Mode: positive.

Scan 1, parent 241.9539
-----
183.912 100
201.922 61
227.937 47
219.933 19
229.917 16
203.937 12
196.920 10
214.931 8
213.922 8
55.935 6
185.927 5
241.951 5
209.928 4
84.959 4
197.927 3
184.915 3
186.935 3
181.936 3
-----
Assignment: Likely inorganic or metal-containing ion. Confidence 0.80. RT 260 s.

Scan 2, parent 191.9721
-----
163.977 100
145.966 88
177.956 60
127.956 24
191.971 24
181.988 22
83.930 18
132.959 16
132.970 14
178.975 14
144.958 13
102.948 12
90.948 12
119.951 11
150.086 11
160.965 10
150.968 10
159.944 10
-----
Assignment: Likely inorganic or metal-containing ion. Confidence 0.80. RT 260 s.

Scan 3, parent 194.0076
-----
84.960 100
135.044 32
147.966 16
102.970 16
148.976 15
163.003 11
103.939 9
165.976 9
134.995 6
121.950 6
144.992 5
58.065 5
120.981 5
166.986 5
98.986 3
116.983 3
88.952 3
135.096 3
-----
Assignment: Likely inorganic or metal-containing ion. Confidence 0.80. RT 261 s.

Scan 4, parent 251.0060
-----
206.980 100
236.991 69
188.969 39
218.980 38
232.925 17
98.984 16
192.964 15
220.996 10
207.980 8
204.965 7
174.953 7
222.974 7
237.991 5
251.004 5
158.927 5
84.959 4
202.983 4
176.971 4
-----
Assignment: Likely inorganic or metal-containing ion. Confidence 0.80. RT 261 s.

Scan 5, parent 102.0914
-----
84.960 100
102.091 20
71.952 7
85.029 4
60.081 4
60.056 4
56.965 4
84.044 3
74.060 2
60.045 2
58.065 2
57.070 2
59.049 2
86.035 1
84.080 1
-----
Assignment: Tentative composition C5H12NO+. May be an in-source fragment. Some main peaks are unassigned, so the spectrum may be mixed. RT 261 s.

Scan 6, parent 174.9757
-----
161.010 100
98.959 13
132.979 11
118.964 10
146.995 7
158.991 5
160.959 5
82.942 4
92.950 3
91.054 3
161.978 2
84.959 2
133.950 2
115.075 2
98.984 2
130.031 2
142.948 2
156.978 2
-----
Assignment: Likely inorganic or metal-containing ion. Confidence 0.80. RT 261 s.

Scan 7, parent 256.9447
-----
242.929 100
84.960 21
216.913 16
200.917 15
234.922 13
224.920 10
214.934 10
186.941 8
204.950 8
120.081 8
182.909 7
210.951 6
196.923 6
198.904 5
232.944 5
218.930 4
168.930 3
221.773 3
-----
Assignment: Likely inorganic or metal-containing ion. Confidence 0.80. RT 261 s.

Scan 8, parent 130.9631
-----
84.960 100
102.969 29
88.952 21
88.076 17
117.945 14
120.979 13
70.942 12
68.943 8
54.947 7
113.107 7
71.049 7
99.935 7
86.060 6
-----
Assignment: Likely inorganic or metal-containing ion. Confidence 0.80. RT 261 s.

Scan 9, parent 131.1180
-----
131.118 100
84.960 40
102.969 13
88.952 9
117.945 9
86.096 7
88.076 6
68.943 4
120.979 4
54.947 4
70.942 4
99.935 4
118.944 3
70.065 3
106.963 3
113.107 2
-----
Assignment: Likely inorganic or metal-containing ion. Confidence 0.80. RT 261 s.

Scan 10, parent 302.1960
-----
302.196 100 <C15H28NO5+ (precursor)>
102.091 83 <C5H12NO+>
123.117 26 <C9H15+>
288.927 9
202.107 9 <C9H16NO4+>
81.069 5 <C6H9+>
128.107 5 <C7H14NO+>
62.060 4 <C2H8NO+>
162.077 3
242.927 3
270.918 3
84.959 2
260.934 2
145.049 2
84.080 2
184.169 2
256.905 2
274.913 2
-----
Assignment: [M+H]+ of C15H27NO5; a weak lead is CC1(C)CC(OC(=O)CCC(=O)O)CC(C)(C)N1CCO or something close to it. Confidence 0.50. RT 262 s.
Structure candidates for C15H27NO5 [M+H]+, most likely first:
  CC1(C)CC(O)CC(C)(C)N1CCOC(=O)CCC(=O)O, p=30%
  CC1(C)CC(OC(=O)CCC(=O)O)CC(C)(C)N1CCO, p=30%
  none of these, p=40%

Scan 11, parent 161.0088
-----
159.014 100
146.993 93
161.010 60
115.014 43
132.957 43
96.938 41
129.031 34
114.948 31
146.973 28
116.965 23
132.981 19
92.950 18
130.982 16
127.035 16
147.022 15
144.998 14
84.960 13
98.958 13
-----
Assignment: Formula: undetermined. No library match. RT 262 s.

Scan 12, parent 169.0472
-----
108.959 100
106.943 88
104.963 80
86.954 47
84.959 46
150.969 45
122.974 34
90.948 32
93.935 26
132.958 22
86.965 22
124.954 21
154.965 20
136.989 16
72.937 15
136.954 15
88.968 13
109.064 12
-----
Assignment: Composition C4H5N6O2+; not identified further. May be an in-source fragment. Some main peaks are unassigned, so the spectrum may be mixed. RT 262 s.

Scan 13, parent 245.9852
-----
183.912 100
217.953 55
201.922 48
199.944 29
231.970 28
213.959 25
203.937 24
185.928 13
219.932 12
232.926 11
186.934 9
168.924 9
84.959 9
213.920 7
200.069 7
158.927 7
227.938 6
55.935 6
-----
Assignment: Likely inorganic or metal-containing ion. Confidence 0.80. RT 262 s.

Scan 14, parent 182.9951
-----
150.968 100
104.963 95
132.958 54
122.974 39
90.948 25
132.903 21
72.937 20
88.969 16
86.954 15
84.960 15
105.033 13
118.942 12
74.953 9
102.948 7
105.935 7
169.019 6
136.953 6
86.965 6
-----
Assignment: Likely inorganic or metal-containing ion. Confidence 0.80. RT 262 s.

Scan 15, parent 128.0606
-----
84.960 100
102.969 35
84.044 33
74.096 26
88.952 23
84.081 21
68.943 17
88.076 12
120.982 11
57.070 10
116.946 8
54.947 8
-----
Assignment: Formula: undetermined. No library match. RT 262 s.

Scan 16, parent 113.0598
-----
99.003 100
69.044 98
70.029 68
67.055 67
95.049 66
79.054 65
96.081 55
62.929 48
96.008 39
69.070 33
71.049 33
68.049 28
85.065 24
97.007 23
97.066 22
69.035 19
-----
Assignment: Ion C6H9O2+, likely [M+H]+ of C6H8O2; structure open. RT 263 s.

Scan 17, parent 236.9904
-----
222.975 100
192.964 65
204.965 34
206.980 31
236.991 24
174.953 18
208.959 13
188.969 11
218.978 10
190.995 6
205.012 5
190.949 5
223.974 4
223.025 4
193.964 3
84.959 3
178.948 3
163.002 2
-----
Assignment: Likely inorganic or metal-containing ion. Confidence 0.80. RT 263 s.

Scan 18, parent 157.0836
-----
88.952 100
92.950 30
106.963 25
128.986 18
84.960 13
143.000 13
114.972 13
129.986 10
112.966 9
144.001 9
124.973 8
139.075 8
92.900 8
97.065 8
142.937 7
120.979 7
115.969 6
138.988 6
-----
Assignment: Likely inorganic or metal-containing ion. This scan alone may not settle the call. Confidence 0.78. RT 263 s.

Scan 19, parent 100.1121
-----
83.086 100 <C6H11+ loss of NH3>
55.055 80 <C4H7+ loss of C2H7N>
100.111 48 <C6H14N+ (precursor)>
83.049 22
83.013 16
72.081 16 <C4H10N+ loss of C2H4>
59.049 14
56.049 14 <C3H6N+ loss of C3H8>
82.065 12
72.044 10
58.029 9
69.034 7
82.030 7
70.065 5 <C4H8N+ loss of C2H6>
-----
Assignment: Tentatively Cyclohexylamine, NC1CCCCC1 (C6H13N, [M+H]+). Class: Organonitrogen compounds. Confidence 0.62. RT 263 s.
Structure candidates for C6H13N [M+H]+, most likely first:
  Cyclohexylamine, NC1CCCCC1, p=62%
  none of these, p=38%

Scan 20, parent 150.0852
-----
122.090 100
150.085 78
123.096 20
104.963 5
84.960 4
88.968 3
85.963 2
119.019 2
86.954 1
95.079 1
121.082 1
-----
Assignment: Likely inorganic or metal-containing ion. This scan alone may not settle the call. Confidence 0.78. RT 263 s.

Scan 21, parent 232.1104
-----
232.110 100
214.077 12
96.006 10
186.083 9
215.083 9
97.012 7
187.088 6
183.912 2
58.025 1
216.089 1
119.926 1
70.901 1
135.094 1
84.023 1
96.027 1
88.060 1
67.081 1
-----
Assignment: Precursor loses NH3 to 215.083, CH3NO to 187.088. Formula: undetermined. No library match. RT 263 s.

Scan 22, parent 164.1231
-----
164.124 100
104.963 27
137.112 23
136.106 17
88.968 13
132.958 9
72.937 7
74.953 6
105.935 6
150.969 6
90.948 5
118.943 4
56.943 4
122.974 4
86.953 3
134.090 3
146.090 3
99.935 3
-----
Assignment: Likely inorganic or metal-containing ion. Confidence 0.80. RT 263 s.

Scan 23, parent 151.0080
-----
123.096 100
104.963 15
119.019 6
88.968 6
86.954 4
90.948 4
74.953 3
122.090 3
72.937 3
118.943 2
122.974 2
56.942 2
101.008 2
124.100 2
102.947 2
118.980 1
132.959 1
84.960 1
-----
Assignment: Likely inorganic or metal-containing ion. Confidence 0.80. RT 264 s.

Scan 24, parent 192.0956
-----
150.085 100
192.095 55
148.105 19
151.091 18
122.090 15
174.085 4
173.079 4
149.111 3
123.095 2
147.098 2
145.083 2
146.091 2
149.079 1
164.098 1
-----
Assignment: Precursor loses C2H2O to 150.085, CO2 to 148.105. Formula: undetermined. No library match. RT 266 s.

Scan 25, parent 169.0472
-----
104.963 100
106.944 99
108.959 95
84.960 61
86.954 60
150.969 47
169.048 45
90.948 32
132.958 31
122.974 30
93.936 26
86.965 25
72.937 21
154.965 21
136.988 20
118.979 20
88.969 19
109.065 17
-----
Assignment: Composition C4H5N6O2+; not identified further. May be an in-source fragment. Some main peaks are unassigned, so the spectrum may be mixed. RT 266 s.

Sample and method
Species named by the depositors: Mus musculus
Acquired on: Q Exactive HF
Project: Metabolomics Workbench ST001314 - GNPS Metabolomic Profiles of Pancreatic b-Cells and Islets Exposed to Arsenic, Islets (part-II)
